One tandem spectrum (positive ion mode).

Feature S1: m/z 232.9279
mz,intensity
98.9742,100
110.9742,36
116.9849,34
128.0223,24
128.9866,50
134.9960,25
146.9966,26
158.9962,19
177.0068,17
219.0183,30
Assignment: Reads as inorganic or metal-containing ion. A better scan would help confirm this. (p = 0.68). Observed at 14 s.

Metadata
Organism: Mus musculus
Acquired on: impact
Preparation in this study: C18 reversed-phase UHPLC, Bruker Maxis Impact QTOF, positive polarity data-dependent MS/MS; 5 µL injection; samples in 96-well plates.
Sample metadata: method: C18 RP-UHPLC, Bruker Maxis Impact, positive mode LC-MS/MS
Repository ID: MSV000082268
